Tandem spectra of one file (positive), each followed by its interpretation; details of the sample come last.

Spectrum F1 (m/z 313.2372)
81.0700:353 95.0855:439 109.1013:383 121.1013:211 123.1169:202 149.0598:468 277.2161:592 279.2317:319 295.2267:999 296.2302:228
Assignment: Mass differences fit H2O to 295.2267, 2 H2O to 277.2161. Tentatively the lipid FA 18:2;O2 (C18H32O4, [M+H]+). It comes off at 5.1 min.

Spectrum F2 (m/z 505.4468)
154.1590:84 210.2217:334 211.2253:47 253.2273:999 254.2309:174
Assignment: Possibly a dimer of the ion at 253.2273. Low-mass fragments fit 154.1590 C10H20N+. Ranked ion formulas (unconfirmed): C30H57N4O2+, score 0.25. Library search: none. It comes off at 5.1 min.

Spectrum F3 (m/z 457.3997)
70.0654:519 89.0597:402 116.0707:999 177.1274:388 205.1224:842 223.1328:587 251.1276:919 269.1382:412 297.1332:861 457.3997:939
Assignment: Low-mass fragments fit 116.0707 C5H10NO2+, 89.0597 C4H9O2+, 70.0654 C4H8N+. No confident formula. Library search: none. It comes off at 5.1 min.

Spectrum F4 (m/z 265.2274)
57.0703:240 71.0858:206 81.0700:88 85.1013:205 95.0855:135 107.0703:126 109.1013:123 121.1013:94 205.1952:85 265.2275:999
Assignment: Low-mass fragments fit 109.1013 C8H13+, 95.0855 C7H11+, 85.1013 C6H13+, 81.0700 C6H9+, 71.0858 C5H11+, 57.0703 C4H9+. Ranked ion formulas (unconfirmed): C16H29N2O+, score 0.43. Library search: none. It comes off at 5.1 min.

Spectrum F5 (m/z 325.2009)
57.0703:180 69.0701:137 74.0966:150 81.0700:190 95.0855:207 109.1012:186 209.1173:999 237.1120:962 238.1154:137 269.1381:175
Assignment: Mass differences fit C4H8 to 269.1381. Tentative composition C18H29O5+. It comes off at 5.1 min.
Structure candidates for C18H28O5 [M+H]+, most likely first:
  Hymeglusin, CC(=CC(=O)O)C=C(C)CC(C)CCCCC1OC(=O)C1CO: 15%
  none of these: 85%

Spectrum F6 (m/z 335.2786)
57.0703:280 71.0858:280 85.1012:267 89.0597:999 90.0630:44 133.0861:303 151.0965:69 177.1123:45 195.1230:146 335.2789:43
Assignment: [M+H]+ of C18H38O5; a weak lead is 2-[2-[2-(2-decoxyethoxy)ethoxy]ethoxy]ethanol, CCCCCCCCCCOCCOCCOCCOCCO or something close to it. Likely class: Organooxygen compounds. It comes off at 5.4 min.
Structure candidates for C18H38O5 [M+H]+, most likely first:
  2-[2-[2-(2-decoxyethoxy)ethoxy]ethoxy]ethanol, CCCCCCCCCCOCCOCCOCCOCCO: 68%
  none of these: 32%

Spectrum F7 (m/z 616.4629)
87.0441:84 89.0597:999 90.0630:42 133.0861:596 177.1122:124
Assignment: [M+NH4]+ of C30H62O11; a weak lead is CCCCCCCCCCOCCOCCOCCOCCOCCOCCOCCOCCOCCOCCO or something close to it. Likely class: Organooxygen compounds. It comes off at 5.2 min.
Structure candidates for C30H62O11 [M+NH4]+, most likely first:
  CCCCCCCCCCOCCOCCOCCOCCOCCOCCOCCOCCOCCOCCO: 60%
  none of these: 40%

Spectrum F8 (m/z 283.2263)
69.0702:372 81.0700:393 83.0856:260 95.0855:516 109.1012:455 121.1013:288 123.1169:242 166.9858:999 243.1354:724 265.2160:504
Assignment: Mass differences fit H2O to 265.2160. Likely formula C17H30O3 ([M+H]+, ion C17H31O3+). It comes off at 5.2 min.

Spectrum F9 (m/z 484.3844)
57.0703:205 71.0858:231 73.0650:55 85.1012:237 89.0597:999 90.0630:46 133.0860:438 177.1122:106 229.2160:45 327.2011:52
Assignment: [M+NH4]+ of C24H50O8; a weak lead is CCCCCCCCCCOCCOCCOCCOCCOCCOCCOCCO or something close to it. Likely class: Organooxygen compounds. It comes off at 5.3 min.
Structure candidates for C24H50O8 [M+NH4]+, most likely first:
  CCCCCCCCCCOCCOCCOCCOCCOCCOCCOCCO: 68%
  none of these: 32%

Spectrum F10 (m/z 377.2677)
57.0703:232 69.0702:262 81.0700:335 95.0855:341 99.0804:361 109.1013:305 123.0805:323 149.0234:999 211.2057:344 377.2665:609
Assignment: Tentative composition C23H37O4+. It comes off at 5.4 min.

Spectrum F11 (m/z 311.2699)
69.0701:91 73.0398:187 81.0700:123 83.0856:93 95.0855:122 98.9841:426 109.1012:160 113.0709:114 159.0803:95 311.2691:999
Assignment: Low-mass fragments fit 113.0709 C5H9N2O+, 109.1012 C8H13+, 95.0855 C7H11+, 83.0856 C6H11+, 81.0700 C6H9+, 73.0398 C2H5N2O+, 69.0701 C5H9+. No confident formula. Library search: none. It comes off at 5.3 min.

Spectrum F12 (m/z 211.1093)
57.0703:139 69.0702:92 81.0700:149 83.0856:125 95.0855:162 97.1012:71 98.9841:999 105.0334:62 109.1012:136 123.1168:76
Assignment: Tentative composition C8H20O4P+. It comes off at 5.3 min.

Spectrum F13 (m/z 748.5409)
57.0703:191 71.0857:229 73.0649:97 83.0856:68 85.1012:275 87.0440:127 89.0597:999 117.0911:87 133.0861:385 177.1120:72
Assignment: [M+NH4]+ of C36H74O14; a weak lead is CCCCCCCCCCOCCOCCOCCOCCOCCOCCOCCOCCOCCOCCOCCOCCOCCO or something close to it. Likely class: Organooxygen compounds. It comes off at 5.3 min.
Structure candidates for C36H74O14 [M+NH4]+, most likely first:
  CCCCCCCCCCOCCOCCOCCOCCOCCOCCOCCOCCOCCOCCOCCOCCOCCO: 60%
  none of these: 40%

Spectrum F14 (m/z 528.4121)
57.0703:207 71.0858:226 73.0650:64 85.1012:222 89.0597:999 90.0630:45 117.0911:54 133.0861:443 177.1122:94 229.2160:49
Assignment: [M+NH4]+ of C26H54O9; probably CCCCCCCCCCOCCOCCOCCOCCOCCOCCOCCOCCO or a near isomer. Likely class: Organooxygen compounds. It comes off at 5.3 min.
Structure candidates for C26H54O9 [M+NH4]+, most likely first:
  CCCCCCCCCCOCCOCCOCCOCCOCCOCCOCCOCCO: 71%
  none of these: 29%

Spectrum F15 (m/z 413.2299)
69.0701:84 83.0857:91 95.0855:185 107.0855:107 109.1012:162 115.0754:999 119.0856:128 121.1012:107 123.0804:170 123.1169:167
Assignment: Low-mass fragments fit 123.0804 C8H11O+, 119.0856 C9H11+, 115.0754 C6H11O2+, 109.1012 C8H13+, 107.0855 C8H11+, 95.0855 C7H11+, 83.0857 C6H11+, 69.0701 C5H9+. Ranked ion formulas (unconfirmed): C18H38O8P+, score 0.17. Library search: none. It comes off at 5.3 min.

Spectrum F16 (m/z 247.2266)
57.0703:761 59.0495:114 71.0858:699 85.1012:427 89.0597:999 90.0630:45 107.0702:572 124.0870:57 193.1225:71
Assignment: [M+H]+ of C14H30O3; a weak lead is 2-(2-decoxyethoxy)ethanol, CCCCCCCCCCOCCOCCO or something close to it. Likely class: Organooxygen compounds. It comes off at 5.4 min.
Structure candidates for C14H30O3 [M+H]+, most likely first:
  2-(2-decoxyethoxy)ethanol, CCCCCCCCCCOCCOCCO: 69%
  none of these: 31%

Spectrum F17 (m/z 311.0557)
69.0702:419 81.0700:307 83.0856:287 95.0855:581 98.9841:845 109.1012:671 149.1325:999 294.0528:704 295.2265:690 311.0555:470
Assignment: Tentative composition C12H16NaO6S+. It comes off at 5.2 min.
Structure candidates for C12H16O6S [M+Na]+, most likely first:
  OCC1OC(Sc2ccc(O)cc2)C(O)C(O)C1O: 41%
  none of these: 59%

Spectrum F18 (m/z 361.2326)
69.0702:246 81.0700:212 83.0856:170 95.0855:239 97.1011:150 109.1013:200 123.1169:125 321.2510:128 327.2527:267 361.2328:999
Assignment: Low-mass fragments fit 109.1013 C8H13+, 97.1011 C7H13+, 95.0855 C7H11+, 83.0856 C6H11+, 81.0700 C6H9+, 69.0702 C5H9+. No confident formula. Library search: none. It comes off at 5.1 min.

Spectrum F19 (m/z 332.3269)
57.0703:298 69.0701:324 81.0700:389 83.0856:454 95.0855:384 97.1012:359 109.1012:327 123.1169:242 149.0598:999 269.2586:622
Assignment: Low-mass fragments fit 109.1012 C8H13+, 97.1012 C7H13+, 95.0855 C7H11+, 83.0856 C6H11+, 81.0700 C6H9+, 69.0701 C5H9+, 57.0703 C4H9+. Ranked ion formulas (unconfirmed): C18H42N3O2+, score 0.13. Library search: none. It comes off at 5.1 min.

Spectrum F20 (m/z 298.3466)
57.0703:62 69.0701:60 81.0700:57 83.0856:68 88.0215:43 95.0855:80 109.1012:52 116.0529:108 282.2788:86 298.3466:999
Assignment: Tentative composition C20H44N+. It comes off at 5.3 min.

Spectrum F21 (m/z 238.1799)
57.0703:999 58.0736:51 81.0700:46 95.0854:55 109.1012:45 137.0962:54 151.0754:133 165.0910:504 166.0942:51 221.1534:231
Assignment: Mass differences fit NH3 to 221.1534. Tentatively 2,6-Di-tert-butyl-1,4-benzoquinone, CC(C)(C)C1=CC(=O)C=C(C(C)(C)C)C1=O (C14H20O2, [M+NH4]+). It comes off at 5.2 min.
Structure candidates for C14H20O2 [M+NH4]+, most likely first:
  2,6-Di-tert-butyl-1,4-benzoquinone, CC(C)(C)C1=CC(=O)C=C(C(C)(C)C)C1=O: 60%
  CC(C)(C)C1=CC(=O)C(C(C)(C)C)=CC1=O: 12%
  none of these: 28%

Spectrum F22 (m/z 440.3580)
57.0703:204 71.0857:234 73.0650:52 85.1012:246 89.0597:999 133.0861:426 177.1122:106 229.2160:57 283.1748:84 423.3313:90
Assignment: [M+NH4]+ of C22H46O7; a weak lead is CCCCCCCCCCOCCOCCOCCOCCOCCOCCO or something close to it. Likely class: Organooxygen compounds. It comes off at 5.4 min.
Structure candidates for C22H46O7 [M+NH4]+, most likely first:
  CCCCCCCCCCOCCOCCOCCOCCOCCOCCO: 64%
  CC(C)CCCCCCCOCCOCCOCCOCCOCCOCCO: 6%
  none of these: 30%

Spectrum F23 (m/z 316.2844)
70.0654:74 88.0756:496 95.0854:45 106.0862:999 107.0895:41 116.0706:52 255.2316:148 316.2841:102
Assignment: [M+H]+ of C18H37NO3; probably N,N-bis(2-hydroxyethyl)tetradecanamide, CCCCCCCCCCCCCC(=O)N(CCO)CCO or a near isomer. Likely class: Fatty Acyls. It comes off at 5.4 min.
Structure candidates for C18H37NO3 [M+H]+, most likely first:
  N,N-bis(2-hydroxyethyl)tetradecanamide, CCCCCCCCCCCCCC(=O)N(CCO)CCO: 72%
  none of these: 28%

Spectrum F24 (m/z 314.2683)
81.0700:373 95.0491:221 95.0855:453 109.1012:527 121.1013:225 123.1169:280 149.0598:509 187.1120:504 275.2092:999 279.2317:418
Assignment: Mass differences fit H2O + NH3 to 279.2317. Likely formula C18H32O3 ([M+NH4]+, ion C18H36NO3+). It comes off at 5.2 min.

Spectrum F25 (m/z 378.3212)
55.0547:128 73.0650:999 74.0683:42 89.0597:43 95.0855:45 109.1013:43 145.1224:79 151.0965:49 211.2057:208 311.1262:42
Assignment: Likely formula C20H40O5 ([M+NH4]+, ion C20H44NO5+). Likely class: Organooxygen compounds. It comes off at 5.2 min.

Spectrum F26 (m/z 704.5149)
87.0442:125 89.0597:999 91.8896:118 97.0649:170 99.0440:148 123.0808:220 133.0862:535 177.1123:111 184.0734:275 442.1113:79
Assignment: Likely formula C34H70O13 ([M+NH4]+, ion C34H74NO13+). It comes off at 5.2 min.

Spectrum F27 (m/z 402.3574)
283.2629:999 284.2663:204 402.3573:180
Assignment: [M]+ of C23H48NO4; a weak lead is 2-hexadecanoyloxyethyl-bis(2-hydroxyethyl)-methylazanium, CCCCCCCCCCCCCCCC(=O)OCC[N+](C)(CCO)CCO or something close to it. It comes off at 5.3 min.
Structure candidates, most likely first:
  2-hexadecanoyloxyethyl-bis(2-hydroxyethyl)-methylazanium, CCCCCCCCCCCCCCCC(=O)OCC[N+](C)(CCO)CCO as [M]+: 70%
  2-[2-[2-(methylamino)ethoxy]ethoxy]ethyl hexadecanoate, CCCCCCCCCCCCCCCC(=O)OCCOCCOCCNC as [M+H]+: 3%
  none of these: 27%

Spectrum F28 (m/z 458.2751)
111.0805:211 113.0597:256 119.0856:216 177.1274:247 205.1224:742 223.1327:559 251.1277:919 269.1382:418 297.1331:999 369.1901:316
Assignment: Low-mass fragments fit 119.0856 C9H11+, 113.0597 C6H9O2+, 111.0805 C7H11O+. Ranked ion formulas (unconfirmed): C23H40NO8+, score 0.72. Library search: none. It comes off at 5.1 min.

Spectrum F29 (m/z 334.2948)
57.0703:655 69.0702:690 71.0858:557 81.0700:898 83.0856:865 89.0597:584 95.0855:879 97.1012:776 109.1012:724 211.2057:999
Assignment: Composition C18H40NO4+; not identified further. Likely class: Fatty Acyls. It comes off at 5.1 min.

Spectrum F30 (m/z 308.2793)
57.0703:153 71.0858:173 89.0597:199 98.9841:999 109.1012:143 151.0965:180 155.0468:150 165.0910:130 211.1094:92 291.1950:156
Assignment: Tentative composition C16H38NO4+. This ion alone may not settle the call. Much of the strong signal is not assigned to this ion. It comes off at 5.3 min.

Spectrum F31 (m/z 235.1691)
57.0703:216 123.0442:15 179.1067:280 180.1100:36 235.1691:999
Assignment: Mass differences fit C4H8 to 179.1067. Likely 3,5-Ditert-butyl-4-hydroxybenzaldehyde, CC(C)(C)c1cc(C=O)cc(C(C)(C)C)c1O (C15H22O2, [M+H]+). It comes off at 5.3 min.
Structure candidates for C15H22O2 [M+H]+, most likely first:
  3,5-Ditert-butyl-4-hydroxybenzaldehyde, CC(C)(C)c1cc(C=O)cc(C(C)(C)C)c1O: 87%
  3,5-Di-tert-butylsalicylaldehyde, CC(C)(C)c1cc(C=O)c(O)c(C(C)(C)C)c1: 6%
  none of these: 7%

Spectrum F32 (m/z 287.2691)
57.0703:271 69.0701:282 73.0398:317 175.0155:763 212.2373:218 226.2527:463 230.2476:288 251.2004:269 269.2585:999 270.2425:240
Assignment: Mass differences fit NH3 to 270.2425, H2O to 269.2585, C2H5NO2 to 212.2373. Likely formula C16H34N2O2 ([M+H]+, ion C16H35N2O2+). It comes off at 5.3 min.

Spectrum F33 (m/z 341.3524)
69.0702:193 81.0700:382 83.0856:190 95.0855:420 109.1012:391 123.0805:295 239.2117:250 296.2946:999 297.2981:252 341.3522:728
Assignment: Mass differences fit C2H7N to 296.2946. Tentative composition C21H45N2O+. This spectrum alone may not be enough to confirm it. It comes off at 5.1 min.
Structure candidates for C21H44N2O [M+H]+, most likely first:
  N-[3-(dimethylamino)propyl]hexadecanamide, CCCCCCCCCCCCCCCC(=O)NCCCN(C)C: 41%
  none of these: 59%

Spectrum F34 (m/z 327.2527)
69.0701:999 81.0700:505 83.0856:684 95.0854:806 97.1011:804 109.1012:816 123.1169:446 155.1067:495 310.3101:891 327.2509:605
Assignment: Low-mass fragments fit 155.1067 C9H15O2+, 109.1012 C8H13+, 97.1011 C7H13+, 95.0854 C7H11+, 83.0856 C6H11+, 81.0700 C6H9+, 69.0701 C5H9+. No confident formula. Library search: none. It comes off at 5.3 min.

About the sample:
Acquired on: Q Exactive
Sample metadata: run type: blank
Data set: Mice GI lumen contents
